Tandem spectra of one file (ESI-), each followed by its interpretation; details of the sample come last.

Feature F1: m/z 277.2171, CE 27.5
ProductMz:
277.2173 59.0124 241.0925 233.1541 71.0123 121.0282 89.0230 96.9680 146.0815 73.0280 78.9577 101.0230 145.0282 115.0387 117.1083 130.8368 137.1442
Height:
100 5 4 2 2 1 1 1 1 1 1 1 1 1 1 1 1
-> Composition C18H29O2-; not identified further.

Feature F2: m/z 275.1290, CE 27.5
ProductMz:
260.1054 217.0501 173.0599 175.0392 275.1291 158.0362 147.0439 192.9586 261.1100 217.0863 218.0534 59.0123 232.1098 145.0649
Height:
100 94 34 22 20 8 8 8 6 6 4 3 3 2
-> Likely formula C16H20O4 ([M-H]-, ion C16H19O4-). Confidence 0.84.
Structure candidates for C16H20O4 [M-H]-, most likely first: 7-hydroxy-4-(methoxymethyl)-3-pentylchromen-2-one, CCCCCc1c(COC)c2ccc(O)cc2oc1=O: 14%; something else: 86%
Assigned peaks: 217.0501 C12H9O4- (loss of C4H10); 217.0863 C13H13O3- (loss of C3H6O); 260.1054 C15H16O4-•; 275.1291 C16H19O4- precursor

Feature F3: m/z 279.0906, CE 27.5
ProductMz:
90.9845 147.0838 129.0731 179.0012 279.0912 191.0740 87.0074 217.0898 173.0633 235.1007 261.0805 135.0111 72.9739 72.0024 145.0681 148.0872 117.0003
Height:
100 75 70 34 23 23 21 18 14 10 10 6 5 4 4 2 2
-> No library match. Formula: undetermined. Neutral losses: H2O to 261.0805, CO2 to 235.1007.

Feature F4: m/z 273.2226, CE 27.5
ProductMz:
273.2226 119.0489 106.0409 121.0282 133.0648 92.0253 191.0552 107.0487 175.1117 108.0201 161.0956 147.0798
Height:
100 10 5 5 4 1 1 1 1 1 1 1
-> Best ion formula, uncertain: C19H29O-.

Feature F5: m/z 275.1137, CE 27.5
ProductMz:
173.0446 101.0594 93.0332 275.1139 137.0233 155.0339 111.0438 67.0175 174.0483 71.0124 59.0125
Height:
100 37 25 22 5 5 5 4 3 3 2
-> Best ion formula, uncertain: C12H19O7-. This spectrum alone may not be enough to confirm it.

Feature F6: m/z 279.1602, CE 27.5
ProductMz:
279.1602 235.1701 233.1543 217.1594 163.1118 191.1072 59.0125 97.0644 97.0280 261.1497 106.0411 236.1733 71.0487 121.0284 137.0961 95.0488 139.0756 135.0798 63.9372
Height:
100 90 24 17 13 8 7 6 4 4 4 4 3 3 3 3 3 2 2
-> Best ion formula, uncertain: C16H23O4-. This spectrum alone may not be enough to confirm it. Confidence 0.67.
Assigned peaks: 191.1072 C12H15O2- (loss of C4H8O2); 217.1594 C15H21O- (loss of CH2O3); 233.1543 C15H21O2- (loss of CH2O2); 235.1701 C15H23O2- (loss of CO2); 261.1497 C16H21O3- (loss of H2O); 279.1602 C16H23O4- precursor

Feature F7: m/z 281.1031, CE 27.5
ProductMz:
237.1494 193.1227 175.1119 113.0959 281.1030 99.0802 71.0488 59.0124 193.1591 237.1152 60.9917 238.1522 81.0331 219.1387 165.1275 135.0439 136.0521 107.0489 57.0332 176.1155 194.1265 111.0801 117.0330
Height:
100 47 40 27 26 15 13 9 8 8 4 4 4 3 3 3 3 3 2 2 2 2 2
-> Composition C14H17O6-; not identified further.

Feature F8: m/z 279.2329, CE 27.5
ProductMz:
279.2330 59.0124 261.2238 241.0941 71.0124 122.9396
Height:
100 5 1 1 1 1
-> Composition C18H31O2-; not identified further.

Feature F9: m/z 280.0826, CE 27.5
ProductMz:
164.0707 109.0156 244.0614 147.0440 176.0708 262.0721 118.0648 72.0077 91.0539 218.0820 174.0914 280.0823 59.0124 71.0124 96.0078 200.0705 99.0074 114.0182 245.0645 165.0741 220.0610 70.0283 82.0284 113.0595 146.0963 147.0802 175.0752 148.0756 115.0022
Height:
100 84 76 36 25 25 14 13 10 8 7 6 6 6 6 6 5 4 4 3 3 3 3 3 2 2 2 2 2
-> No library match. Formula: undetermined. Neutral losses: H2O to 262.0721, 2 H2O to 244.0614.

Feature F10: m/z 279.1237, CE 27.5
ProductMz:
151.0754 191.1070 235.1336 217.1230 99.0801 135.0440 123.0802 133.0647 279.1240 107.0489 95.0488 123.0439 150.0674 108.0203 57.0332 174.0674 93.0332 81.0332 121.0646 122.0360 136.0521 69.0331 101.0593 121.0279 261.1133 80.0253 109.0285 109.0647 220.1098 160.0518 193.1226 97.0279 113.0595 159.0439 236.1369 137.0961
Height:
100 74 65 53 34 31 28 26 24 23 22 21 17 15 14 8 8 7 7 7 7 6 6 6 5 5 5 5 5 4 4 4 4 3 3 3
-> Composition C15H19O5-; not identified further.

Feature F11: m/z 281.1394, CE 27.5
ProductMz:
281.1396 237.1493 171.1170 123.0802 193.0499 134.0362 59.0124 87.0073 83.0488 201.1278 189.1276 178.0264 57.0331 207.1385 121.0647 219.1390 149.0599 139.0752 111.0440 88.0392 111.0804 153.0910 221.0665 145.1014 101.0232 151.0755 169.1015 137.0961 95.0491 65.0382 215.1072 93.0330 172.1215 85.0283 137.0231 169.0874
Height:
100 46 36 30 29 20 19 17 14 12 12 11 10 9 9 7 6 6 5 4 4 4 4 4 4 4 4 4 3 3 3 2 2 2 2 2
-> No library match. Formula: undetermined. Neutral losses: CO2 to 237.1493, C2H2O3 to 207.1385. Small ions: 169.0874 C9H13O3-.

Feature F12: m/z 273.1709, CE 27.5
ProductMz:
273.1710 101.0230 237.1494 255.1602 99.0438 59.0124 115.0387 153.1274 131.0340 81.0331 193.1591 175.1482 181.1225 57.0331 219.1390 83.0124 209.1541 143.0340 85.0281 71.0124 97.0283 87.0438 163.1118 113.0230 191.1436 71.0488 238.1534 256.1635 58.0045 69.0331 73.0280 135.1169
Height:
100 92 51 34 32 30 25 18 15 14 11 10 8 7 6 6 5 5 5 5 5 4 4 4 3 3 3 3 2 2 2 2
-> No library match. Formula: undetermined. Neutral losses: H2O to 255.1602, 2 H2O to 237.1494.

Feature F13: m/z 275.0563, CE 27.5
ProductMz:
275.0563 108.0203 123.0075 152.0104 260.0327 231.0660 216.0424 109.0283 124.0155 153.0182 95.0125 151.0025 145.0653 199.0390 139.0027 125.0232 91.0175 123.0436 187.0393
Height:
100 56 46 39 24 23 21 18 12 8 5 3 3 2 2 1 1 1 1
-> Composition C14H11O6-; not identified further.

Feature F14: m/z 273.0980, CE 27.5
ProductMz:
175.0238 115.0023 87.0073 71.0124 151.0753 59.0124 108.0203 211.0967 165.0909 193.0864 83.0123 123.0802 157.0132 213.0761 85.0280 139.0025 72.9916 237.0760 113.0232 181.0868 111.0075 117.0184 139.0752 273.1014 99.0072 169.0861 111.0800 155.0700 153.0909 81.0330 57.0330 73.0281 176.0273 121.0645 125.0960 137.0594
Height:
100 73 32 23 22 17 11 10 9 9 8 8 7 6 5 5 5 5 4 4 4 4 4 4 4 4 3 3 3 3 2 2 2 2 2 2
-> Best ion formula, uncertain: C12H17O7-. This spectrum alone may not be enough to confirm it.

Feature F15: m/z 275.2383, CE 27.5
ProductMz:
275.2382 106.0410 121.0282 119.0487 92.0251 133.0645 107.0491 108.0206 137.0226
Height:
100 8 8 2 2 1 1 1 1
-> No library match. Formula: undetermined.

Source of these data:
Study organism: Ginkgo biloba
MS platform: Q Exactive
Project: Reference metabolome of Ginkgo biloba, several tissues, redundant spectra removed
